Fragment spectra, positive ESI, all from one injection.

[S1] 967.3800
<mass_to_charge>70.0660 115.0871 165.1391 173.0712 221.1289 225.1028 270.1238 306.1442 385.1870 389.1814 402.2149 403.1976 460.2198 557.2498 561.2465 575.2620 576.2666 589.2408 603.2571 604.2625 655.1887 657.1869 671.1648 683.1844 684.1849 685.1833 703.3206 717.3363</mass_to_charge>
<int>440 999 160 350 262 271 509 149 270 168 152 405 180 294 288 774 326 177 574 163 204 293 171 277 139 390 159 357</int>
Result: Low-mass fragments fit 165.1391 C10H17N2+, 115.0871 C5H11N2O+, 70.0660 C4H8N+. Often a marker: 70.0660 (proline immonium); isomers are possible. No formula scored well. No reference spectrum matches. It comes off at 803 s.

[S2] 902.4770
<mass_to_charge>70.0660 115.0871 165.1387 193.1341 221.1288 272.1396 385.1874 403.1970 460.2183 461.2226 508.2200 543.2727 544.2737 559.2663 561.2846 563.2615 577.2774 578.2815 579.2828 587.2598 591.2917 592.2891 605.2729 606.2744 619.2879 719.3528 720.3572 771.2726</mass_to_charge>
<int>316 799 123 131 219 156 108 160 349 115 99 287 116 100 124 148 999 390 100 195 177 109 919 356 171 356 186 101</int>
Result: Low-mass fragments fit 165.1387 C10H17N2+, 115.0871 C5H11N2O+, 70.0660 C4H8N+. Often a marker: 70.0660 (proline immonium); isomers are possible. No formula scored well. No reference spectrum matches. It comes off at 805 s.

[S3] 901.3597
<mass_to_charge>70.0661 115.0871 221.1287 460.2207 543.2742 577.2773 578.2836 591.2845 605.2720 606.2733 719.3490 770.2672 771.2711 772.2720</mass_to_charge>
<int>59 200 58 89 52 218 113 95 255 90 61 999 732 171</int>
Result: Low-mass fragments fit 115.0871 C5H11N2O+, 70.0661 C4H8N+. No formula scored well. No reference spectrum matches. It comes off at 816 s.

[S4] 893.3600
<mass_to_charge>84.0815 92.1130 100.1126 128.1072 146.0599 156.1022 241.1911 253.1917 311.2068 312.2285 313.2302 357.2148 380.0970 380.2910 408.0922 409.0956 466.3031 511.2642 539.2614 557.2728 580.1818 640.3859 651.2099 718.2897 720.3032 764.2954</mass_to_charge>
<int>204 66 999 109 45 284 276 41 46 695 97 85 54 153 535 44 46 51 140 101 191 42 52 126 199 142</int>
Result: Low-mass fragments fit 100.1126 C6H14N+, 84.0815 C5H10N+. Often a marker: 84.0815 (lysine or pipecolate immonium); isomers are possible. No formula scored well. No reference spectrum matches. It comes off at 817 s.

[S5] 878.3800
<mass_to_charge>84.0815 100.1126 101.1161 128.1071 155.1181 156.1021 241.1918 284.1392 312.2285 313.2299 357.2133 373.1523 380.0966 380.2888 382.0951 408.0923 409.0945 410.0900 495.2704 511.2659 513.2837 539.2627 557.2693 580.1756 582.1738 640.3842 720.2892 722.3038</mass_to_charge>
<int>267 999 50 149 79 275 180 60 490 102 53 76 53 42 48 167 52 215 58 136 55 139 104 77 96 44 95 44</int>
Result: Low-mass fragments fit 100.1126 C6H14N+, 84.0815 C5H10N+. Often a marker: 84.0815 (lysine or pipecolate immonium); isomers are possible. No formula scored well. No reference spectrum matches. It comes off at 817 s.

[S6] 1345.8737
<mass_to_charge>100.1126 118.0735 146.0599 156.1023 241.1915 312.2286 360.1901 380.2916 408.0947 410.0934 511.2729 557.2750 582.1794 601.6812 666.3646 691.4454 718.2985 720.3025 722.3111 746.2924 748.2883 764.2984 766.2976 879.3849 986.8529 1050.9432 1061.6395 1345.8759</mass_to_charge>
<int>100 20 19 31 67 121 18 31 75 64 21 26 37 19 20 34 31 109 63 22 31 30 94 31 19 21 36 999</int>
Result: Tentative composition C73H126NaO20+. Another ion of the same compound would help confirm this. It comes off at 818 s.

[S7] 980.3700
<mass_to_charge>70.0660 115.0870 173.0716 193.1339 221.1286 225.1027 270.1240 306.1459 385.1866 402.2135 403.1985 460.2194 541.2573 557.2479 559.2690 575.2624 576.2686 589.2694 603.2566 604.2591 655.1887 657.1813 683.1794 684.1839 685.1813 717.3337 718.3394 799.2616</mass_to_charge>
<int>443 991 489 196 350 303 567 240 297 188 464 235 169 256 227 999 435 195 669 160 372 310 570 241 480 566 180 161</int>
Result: Low-mass fragments fit 115.0870 C5H11N2O+, 70.0660 C4H8N+. Often a marker: 70.0660 (proline immonium); isomers are possible. No formula scored well. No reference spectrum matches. It comes off at 821 s.

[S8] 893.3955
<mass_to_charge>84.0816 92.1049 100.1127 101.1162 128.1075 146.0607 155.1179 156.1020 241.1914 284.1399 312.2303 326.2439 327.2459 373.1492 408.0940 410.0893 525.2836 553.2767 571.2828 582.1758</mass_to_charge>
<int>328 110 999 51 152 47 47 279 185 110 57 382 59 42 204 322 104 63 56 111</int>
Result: Low-mass fragments fit 128.1075 C7H14NO+, 100.1127 C6H14N+, 84.0816 C5H10N+. Often a marker: 84.0816 (lysine or pipecolate immonium); isomers are possible. No formula scored well. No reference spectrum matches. It comes off at 822 s.

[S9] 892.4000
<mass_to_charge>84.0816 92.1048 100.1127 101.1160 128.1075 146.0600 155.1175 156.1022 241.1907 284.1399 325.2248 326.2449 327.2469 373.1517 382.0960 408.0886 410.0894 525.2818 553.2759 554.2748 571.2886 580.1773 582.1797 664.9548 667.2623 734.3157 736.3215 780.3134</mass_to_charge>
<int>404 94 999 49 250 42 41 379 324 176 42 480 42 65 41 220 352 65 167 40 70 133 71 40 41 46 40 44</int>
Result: Low-mass fragments fit 128.1075 C7H14NO+, 100.1127 C6H14N+, 84.0816 C5H10N+. Often a marker: 84.0816 (lysine or pipecolate immonium); isomers are possible. No formula scored well. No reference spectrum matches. It comes off at 822 s.

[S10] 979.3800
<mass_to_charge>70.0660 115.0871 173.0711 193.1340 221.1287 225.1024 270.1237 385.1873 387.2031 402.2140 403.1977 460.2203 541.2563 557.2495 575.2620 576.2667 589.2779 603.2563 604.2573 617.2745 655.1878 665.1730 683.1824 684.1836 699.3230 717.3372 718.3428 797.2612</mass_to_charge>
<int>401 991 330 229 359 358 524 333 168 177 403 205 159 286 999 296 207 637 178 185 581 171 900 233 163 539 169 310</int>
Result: Low-mass fragments fit 115.0871 C5H11N2O+, 70.0660 C4H8N+. Often a marker: 70.0660 (proline immonium); isomers are possible. No formula scored well. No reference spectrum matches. It comes off at 824 s.

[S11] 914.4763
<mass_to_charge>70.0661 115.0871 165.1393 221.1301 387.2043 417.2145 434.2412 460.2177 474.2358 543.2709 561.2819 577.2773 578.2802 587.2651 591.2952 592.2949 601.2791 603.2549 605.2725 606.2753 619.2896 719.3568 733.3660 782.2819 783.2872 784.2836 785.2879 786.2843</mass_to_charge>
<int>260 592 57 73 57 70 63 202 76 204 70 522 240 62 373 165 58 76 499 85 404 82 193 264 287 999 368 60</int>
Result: Low-mass fragments fit 165.1393 C10H17N2+, 115.0871 C5H11N2O+, 70.0661 C4H8N+. Often a marker: 70.0661 (proline immonium); isomers are possible. No formula scored well. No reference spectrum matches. It comes off at 825 s.

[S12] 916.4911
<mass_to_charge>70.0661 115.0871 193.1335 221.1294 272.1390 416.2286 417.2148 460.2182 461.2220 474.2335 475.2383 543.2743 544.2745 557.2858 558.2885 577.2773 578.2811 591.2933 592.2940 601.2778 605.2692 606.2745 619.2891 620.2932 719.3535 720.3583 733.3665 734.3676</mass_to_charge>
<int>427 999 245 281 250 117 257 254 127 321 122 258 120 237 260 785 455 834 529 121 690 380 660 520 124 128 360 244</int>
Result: Low-mass fragments fit 115.0871 C5H11N2O+, 70.0661 C4H8N+. Often a marker: 70.0661 (proline immonium); isomers are possible. No formula scored well. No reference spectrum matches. It comes off at 829 s.

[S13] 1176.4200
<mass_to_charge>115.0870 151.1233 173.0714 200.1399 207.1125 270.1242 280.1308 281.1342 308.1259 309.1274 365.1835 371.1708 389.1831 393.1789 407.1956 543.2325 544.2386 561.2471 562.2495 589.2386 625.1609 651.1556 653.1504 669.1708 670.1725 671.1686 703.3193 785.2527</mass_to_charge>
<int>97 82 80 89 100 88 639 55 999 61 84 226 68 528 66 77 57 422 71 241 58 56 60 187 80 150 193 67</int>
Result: Low-mass fragments fit 151.1233 C9H15N2+, 115.0870 C5H11N2O+. No formula scored well. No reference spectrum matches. It comes off at 831 s.

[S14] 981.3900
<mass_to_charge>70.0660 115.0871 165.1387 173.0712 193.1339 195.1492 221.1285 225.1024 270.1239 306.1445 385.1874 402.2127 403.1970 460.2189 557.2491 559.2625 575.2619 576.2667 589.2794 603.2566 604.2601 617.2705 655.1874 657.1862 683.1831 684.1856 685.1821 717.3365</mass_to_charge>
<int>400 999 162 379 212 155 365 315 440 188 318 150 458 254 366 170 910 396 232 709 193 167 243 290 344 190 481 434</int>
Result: Low-mass fragments fit 165.1387 C10H17N2+, 115.0871 C5H11N2O+, 70.0660 C4H8N+. Often a marker: 70.0660 (proline immonium); isomers are possible. No formula scored well. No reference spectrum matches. It comes off at 832 s.

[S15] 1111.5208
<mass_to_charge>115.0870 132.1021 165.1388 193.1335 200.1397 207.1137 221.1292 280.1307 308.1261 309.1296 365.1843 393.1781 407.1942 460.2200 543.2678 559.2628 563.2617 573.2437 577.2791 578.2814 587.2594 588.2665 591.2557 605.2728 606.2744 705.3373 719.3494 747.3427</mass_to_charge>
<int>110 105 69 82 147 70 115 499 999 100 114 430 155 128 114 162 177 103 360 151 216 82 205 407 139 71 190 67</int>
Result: Low-mass fragments fit 165.1388 C10H17N2+, 115.0870 C5H11N2O+. No formula scored well. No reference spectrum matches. It comes off at 832 s.

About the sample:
Organism: Theonella swinhoei
Mass spectrometer: Q Exactive
Preparation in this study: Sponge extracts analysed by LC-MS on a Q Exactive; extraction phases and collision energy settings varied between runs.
Data set: Theonella swinhoei (white chemotype)
